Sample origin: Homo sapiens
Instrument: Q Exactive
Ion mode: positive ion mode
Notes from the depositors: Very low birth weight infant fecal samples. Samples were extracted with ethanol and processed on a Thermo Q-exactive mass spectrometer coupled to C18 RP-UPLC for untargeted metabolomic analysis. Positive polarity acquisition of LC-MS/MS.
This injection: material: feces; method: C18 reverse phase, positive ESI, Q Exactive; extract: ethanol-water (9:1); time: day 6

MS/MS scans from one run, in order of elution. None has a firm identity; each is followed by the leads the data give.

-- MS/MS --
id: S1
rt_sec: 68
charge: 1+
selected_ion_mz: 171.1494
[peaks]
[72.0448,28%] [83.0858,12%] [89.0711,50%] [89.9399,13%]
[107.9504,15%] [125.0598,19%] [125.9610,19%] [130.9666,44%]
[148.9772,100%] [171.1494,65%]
Ion formula probably C9H19N2O+. Much of the strong signal is not assigned to this ion.

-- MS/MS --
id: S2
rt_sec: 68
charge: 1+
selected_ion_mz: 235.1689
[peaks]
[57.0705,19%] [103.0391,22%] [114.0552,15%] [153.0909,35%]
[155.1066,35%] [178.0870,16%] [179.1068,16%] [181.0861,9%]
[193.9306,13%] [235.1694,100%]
Ion C15H23O2+, likely [M+H]+ of C15H22O2; structure open. (p = 0.80).
Peak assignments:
57.0705 = C4H9+
153.0909 = C9H13O2+ (C6H10 lost)
155.1066 = C9H15O2+ (C6H8 lost)
179.1068 = C11H15O2+ (C4H8 lost)
235.1694 = precursor

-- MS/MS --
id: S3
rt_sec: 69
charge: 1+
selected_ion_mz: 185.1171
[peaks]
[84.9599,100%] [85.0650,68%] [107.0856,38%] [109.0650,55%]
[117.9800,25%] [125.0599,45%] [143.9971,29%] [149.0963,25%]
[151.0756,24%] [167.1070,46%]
Ion C10H17O3+, likely [M+H]+ of C10H16O3; structure open. (p = 0.84).
Peak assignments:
85.0650 = C5H9O+
107.0856 = C8H11+ (C2H6O3 lost)
109.0650 = C7H9O+ (C3H8O2 lost)
125.0599 = C7H9O2+ (C3H8O lost)
149.0963 = C10H13O+ (2 H2O lost)
151.0756 = C9H11O2+ (CH6O lost)
167.1070 = C10H15O2+ (H2O lost)

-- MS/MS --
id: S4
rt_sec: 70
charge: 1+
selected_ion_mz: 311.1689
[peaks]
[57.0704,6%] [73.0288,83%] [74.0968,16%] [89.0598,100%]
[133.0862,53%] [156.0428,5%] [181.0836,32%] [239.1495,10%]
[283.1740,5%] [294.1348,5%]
Tentatively O=COCCOCCOCCOCCOCCOCCO or a related isomer (C13H26O8, [M+H]+). Likely class: Carboxylic acids and derivatives. (p = 0.52).
Peak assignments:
57.0704 = C4H9+
73.0288 = C3H5O2+
89.0598 = C4H9O2+
133.0862 = C6H13O3+
239.1495 = C10H23O6+ (C3H4O2 lost)
283.1740 = C12H27O7+ (CO lost)
Chance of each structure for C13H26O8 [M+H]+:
0.40 O=COCCOCCOCCOCCOCCOCCO
0.03 O=C(O)CCOCCOCCOCCOCCOCCO
0.57 other

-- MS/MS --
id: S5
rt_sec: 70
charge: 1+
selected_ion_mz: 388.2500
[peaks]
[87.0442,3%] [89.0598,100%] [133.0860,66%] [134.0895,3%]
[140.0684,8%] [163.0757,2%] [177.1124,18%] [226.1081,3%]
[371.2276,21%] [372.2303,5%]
By mass alone: 89.0598 C4H9O2+. Commonly read as 89.0598 (polyethylene glycol unit), though other structures fit. Candidate ion formulas, none certain: C20H38NO4S+ (score 0.44, explains 79%). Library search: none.

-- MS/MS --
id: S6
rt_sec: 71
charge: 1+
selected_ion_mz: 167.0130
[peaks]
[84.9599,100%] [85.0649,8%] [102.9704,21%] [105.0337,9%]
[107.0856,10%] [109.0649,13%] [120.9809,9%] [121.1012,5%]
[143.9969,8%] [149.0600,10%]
Probably not a sample metabolite as such: calcium adduct ion, CaC5H7N2O2+. (p = 0.54)

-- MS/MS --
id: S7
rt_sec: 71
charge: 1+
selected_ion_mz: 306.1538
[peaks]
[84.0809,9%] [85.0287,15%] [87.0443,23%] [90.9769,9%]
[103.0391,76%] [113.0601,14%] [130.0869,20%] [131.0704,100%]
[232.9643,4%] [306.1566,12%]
Ion formula probably C13H24NO7+. (p = 0.51).
Peak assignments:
84.0809 = C5H10N+
85.0287 = C4H5O2+
87.0443 = C4H7O2+
103.0391 = C4H7O3+
113.0601 = C6H9O2+
130.0869 = C6H12NO2+
131.0704 = C6H11O3+
306.1566 = precursor

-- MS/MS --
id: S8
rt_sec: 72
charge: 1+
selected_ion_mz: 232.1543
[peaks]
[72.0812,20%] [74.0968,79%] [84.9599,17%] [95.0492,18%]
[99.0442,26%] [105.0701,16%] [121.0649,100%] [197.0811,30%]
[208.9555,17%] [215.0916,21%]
Ion formula probably C11H22NO4+. (p = 0.80).
Peak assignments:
95.0492 = C6H7O+
99.0442 = C5H7O2+
105.0701 = C8H9+
121.0649 = C8H9O+

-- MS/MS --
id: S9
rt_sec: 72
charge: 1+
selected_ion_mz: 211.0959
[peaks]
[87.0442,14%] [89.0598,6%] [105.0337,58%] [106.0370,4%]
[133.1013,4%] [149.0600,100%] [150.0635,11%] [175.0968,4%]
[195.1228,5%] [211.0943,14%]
Tentatively 2-(2-Hydroxyethoxy)ethyl benzoate, O=C(OCCOCCO)c1ccccc1 or a related isomer (C11H14O4, [M+H]+). Likely class: Benzene and substituted derivatives. (p = 0.52).
Peak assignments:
87.0442 = C4H7O2+
89.0598 = C4H9O2+
105.0337 = C7H5O+
149.0600 = C9H9O2+ (C2H6O2 lost)
211.0943 = precursor
Chance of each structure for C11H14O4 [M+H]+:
0.43 2-(2-Hydroxyethoxy)ethyl benzoate, O=C(OCCOCCO)c1ccccc1
0.57 other

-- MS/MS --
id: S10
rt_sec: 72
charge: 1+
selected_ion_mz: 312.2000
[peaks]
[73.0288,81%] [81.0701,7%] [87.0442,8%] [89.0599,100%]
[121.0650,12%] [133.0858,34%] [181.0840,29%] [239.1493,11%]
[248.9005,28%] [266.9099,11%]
By mass alone: 89.0599 C4H9O2+, 87.0442 C4H7O2+, 81.0701 C6H9+, 73.0288 C3H5O2+. Commonly read as 89.0599 (polyethylene glycol unit), though other structures fit. Formula: undetermined. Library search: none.

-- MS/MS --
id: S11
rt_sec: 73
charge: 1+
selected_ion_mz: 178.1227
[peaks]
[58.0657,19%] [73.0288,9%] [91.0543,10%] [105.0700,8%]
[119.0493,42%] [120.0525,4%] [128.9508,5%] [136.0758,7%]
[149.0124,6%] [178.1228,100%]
Ion C11H16NO+, likely [M]+ of C11H16NO; structure open. (p = 0.81).
Peak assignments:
58.0657 = C3H8N+
91.0543 = C7H7+ (C4H9NO lost)
105.0700 = C8H9+ (C3H7NO lost)
119.0493 = C8H7O+ (C3H9N lost)
136.0758 = C8H10NO+ (C3H6 lost)
178.1228 = precursor
Chance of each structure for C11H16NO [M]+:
0.51 trimethyl(phenacyl)azanium, C[N+](C)(C)CC(=O)c1ccccc1
0.49 other

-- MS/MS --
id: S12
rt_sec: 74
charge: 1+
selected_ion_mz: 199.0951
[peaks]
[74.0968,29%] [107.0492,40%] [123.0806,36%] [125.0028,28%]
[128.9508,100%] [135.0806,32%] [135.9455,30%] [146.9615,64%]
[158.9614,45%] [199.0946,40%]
Ion formula C10H15O4+; adduct and structure open. This scan alone may not settle the call. Much of the strong signal is not assigned to this ion.

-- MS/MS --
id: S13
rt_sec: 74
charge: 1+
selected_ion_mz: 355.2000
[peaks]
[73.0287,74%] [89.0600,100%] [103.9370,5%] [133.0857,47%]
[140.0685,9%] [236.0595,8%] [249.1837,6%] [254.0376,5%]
By mass alone: 89.0600 C4H9O2+, 73.0287 C3H5O2+. Commonly read as 89.0600 (polyethylene glycol unit), though other structures fit. Formula: undetermined. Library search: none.

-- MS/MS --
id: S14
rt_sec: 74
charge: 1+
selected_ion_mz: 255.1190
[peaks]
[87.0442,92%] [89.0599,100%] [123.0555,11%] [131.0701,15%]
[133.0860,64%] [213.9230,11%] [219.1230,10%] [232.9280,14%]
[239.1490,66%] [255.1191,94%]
Ion formula probably C11H20NaO5+. This scan alone may not settle the call. (p = 0.71).
Peak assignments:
87.0442 = C4H7O2+
89.0599 = C4H9O2+
131.0701 = C6H11O3+
133.0860 = C6H13O3+
219.1230 = C10H19O5+ (CHNa lost)
255.1191 = precursor

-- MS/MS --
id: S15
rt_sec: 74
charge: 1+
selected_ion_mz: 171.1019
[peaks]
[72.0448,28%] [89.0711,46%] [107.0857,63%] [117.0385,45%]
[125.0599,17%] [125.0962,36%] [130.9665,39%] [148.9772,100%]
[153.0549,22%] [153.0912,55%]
Ion C9H15O3+, likely [M+H]+ of C9H14O3; structure open. Much of the strong signal is not assigned to this ion.

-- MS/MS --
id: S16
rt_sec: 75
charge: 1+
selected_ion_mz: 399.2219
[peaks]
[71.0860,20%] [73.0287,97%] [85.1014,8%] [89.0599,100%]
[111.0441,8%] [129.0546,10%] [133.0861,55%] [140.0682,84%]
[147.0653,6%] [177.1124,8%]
Ion C17H35O10+, likely [M+H]+ of C17H34O10; structure open. (p = 0.89).
Peak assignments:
71.0860 = C5H11+
73.0287 = C3H5O2+
85.1014 = C6H13+
89.0599 = C4H9O2+
111.0441 = C6H7O2+
129.0546 = C6H9O3+
133.0861 = C6H13O3+
147.0653 = C6H11O4+
177.1124 = C8H17O4+
Chance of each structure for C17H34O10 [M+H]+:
0.17 O=COCCOCCOCCOCCOCCOCCOCCOCCO (in silico)
0.15 O=C(O)CCOCCOCCOCCOCCOCCOCCOCCO
0.68 other

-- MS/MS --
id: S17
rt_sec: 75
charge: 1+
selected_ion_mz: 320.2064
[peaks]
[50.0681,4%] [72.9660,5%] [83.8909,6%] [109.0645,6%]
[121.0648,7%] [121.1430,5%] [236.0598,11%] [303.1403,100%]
Ion formula probably C15H30NO6+. Another ion of the same compound would help confirm this. Much of the strong signal is not assigned to this ion.

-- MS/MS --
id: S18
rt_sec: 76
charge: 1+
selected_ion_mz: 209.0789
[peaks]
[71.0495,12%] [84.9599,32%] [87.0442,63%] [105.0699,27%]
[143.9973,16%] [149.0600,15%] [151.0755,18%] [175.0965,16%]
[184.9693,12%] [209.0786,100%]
Ion C9H14NaO4+, likely [M+Na]+ of C9H14O4; structure open. Another ion of the same compound would help confirm this. (p = 0.80).
Peak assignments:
71.0495 = C4H7O+
87.0442 = C4H7O2+
105.0699 = C8H9+
149.0600 = C9H9O2+ (H5NaO2 lost)
151.0755 = C9H11O2+ (H3NaO2 lost)
209.0786 = precursor

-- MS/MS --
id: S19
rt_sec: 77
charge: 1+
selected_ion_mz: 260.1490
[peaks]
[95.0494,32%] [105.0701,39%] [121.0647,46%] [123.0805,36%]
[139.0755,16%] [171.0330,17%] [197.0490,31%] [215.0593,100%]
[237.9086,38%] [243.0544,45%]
Ion formula probably C12H22NO5+.

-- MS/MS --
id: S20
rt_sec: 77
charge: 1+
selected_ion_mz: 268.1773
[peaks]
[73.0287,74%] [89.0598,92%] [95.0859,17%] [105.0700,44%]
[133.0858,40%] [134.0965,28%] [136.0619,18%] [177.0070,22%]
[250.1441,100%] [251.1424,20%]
Ion formula probably C11H26NO6+. This scan alone may not settle the call. (p = 0.83).
Peak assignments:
73.0287 = C3H5O2+
89.0598 = C4H9O2+
95.0859 = C7H11+
105.0700 = C8H9+
133.0858 = C6H13O3+

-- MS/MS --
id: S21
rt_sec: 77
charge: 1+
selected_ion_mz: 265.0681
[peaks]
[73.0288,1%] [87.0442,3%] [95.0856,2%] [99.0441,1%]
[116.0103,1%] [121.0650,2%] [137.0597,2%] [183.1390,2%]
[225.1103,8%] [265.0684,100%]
Ion C11H14NaO6+, likely [M+Na]+ of C11H14O6; structure open. This scan alone may not settle the call. (p = 0.73).
Peak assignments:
73.0288 = C3H5O2+
87.0442 = C4H7O2+
95.0856 = C7H11+
99.0441 = C5H7O2+
121.0650 = C8H9O+
137.0597 = C8H9O2+
265.0684 = precursor

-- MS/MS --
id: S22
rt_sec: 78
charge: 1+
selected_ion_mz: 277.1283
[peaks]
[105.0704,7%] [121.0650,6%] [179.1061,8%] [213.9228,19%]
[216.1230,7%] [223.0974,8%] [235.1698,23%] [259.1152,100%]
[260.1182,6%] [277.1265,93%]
Formula: undetermined. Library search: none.

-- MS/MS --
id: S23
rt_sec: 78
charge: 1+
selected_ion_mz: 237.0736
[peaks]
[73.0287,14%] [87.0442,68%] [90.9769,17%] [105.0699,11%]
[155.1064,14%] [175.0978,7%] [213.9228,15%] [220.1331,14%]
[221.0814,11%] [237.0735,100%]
Ion C10H14NaO5+, likely [M+Na]+ of C10H14O5; structure open. This scan alone may not settle the call. (p = 0.72).
Peak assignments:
73.0287 = C3H5O2+
87.0442 = C4H7O2+
105.0699 = C8H9+
237.0735 = precursor

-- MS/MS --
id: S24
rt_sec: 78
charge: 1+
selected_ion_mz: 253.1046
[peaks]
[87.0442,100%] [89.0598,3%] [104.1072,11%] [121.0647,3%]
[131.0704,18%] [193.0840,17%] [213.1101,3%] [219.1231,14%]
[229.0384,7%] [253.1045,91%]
Ion C11H18NaO5+, likely [M+Na]+ of C11H18O5; structure open. (p = 0.80).
Peak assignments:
87.0442 = C4H7O2+
131.0704 = C6H11O3+
193.0840 = C9H14NaO3+ (C2H4O2 lost)
253.1045 = precursor

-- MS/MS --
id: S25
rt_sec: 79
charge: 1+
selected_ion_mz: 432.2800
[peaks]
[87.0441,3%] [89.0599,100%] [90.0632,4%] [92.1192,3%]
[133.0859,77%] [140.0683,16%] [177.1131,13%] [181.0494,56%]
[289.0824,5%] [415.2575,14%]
[M+NH4]+ of C18H38O10, probably Nonaethylene glycol, OCCOCCOCCOCCOCCOCCOCCOCCOCCO. Likely class: Organooxygen compounds. (p = 0.84).
Peak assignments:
89.0599 = C4H9O2+
133.0859 = C6H13O3+
177.1131 = C8H17O4+
181.0494 = C9H9O4+
Chance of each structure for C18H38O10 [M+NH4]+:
0.84 Nonaethylene glycol, OCCOCCOCCOCCOCCOCCOCCOCCOCCO
0.16 other

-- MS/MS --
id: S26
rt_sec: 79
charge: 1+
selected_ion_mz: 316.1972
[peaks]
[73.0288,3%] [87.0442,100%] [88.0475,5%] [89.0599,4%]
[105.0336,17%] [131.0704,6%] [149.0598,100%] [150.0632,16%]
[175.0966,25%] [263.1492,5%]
Ion formula probably C12H30NO8+. Another ion of the same compound would help confirm this. (p = 0.51).
Peak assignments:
87.0442 = C4H7O2+
105.0336 = C7H5O+
131.0704 = C6H11O3+
149.0598 = C9H9O2+
263.1492 = C12H23O6+ (2 H2O + NH3 lost)

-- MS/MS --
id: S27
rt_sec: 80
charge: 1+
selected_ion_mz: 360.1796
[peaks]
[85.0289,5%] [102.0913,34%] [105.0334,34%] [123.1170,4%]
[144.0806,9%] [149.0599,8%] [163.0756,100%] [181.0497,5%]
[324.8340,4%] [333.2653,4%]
Ion formula probably C20H26NO5+. (p = 0.62).
Peak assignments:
85.0289 = C4H5O2+
105.0334 = C7H5O+
149.0599 = C9H9O2+
163.0756 = C10H11O2+
181.0497 = C9H9O4+

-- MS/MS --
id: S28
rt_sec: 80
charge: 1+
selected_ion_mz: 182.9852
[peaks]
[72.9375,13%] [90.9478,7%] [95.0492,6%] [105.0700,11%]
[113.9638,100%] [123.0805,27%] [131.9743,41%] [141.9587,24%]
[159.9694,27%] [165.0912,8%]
Probably not a sample metabolite as such: iron adduct ion, FeC5H7N2O2+. This scan alone may not settle the call. (p = 0.92)

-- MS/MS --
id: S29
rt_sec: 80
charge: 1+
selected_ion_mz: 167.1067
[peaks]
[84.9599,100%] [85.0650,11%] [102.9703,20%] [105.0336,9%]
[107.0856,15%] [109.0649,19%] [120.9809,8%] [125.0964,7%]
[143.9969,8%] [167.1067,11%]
Ion C10H15O2+, likely [M+H]+ of C10H14O2; structure open. Much of the strong signal is not assigned to this ion.

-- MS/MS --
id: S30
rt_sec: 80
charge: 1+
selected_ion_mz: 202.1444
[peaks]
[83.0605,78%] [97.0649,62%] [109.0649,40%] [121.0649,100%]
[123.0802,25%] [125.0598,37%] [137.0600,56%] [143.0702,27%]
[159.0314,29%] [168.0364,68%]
Ion C10H20NO3+, likely [M+NH4]+ of C10H16O3; structure open. (p = 0.78).
Peak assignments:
97.0649 = C6H9O+
109.0649 = C7H9O+ (C3H11NO2 lost)
121.0649 = C8H9O+ (C2H11NO2 lost)
123.0802 = C8H11O+ (C2H9NO2 lost)
125.0598 = C7H9O2+ (C3H11NO lost)
143.0702 = C7H11O3+ (C3H9N lost)

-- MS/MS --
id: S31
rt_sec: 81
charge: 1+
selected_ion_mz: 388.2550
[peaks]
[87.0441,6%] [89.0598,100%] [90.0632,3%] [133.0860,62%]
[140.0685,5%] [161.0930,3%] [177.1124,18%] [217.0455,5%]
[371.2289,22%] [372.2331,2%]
[M+NH4]+ of C16H34O9, probably Octaethylene glycol, OCCOCCOCCOCCOCCOCCOCCOCCO. Likely class: Organooxygen compounds. (p = 0.90).
Peak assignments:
87.0441 = C4H7O2+
89.0598 = C4H9O2+
133.0860 = C6H13O3+
177.1124 = C8H17O4+
371.2289 = C16H35O9+ (NH3 lost)
Chance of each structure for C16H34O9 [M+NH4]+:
0.90 Octaethylene glycol, OCCOCCOCCOCCOCCOCCOCCOCCO
0.10 other

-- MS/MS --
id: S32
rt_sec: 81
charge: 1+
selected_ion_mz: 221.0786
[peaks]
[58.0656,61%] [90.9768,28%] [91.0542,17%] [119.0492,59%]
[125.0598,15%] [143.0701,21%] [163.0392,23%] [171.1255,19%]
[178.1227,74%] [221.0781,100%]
Ion C10H14NaO4+, likely [M+Na]+ of C10H14O4; structure open.

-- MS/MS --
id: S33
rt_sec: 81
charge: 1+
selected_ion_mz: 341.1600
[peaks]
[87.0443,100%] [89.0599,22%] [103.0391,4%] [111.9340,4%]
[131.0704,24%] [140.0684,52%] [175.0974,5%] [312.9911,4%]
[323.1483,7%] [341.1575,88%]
Ion formula probably C17H25O7+. This spectrum alone may not be enough to confirm it. (p = 0.50).
Peak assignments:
87.0443 = C4H7O2+
89.0599 = C4H9O2+
103.0391 = C4H7O3+
131.0704 = C6H11O3+
175.0974 = C8H15O4+
323.1483 = C17H23O6+ (H2O lost)
341.1575 = precursor

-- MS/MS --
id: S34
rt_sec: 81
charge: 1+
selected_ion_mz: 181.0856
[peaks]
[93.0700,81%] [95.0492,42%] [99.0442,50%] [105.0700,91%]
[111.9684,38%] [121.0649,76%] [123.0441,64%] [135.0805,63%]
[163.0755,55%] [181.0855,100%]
Ion formula C10H13O3+; adduct and structure open. This scan alone may not settle the call. (p = 0.97).
Peak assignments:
93.0700 = C7H9+ (C3H4O3 lost)
95.0492 = C6H7O+ (C4H6O2 lost)
99.0442 = C5H7O2+ (C5H6O lost)
105.0700 = C8H9+ (C2H4O3 lost)
121.0649 = C8H9O+ (C2H4O2 lost)
123.0441 = C7H7O2+ (C3H6O lost)
135.0805 = C9H11O+ (CH2O2 lost)
163.0755 = C10H11O2+ (H2O lost)
181.0855 = precursor
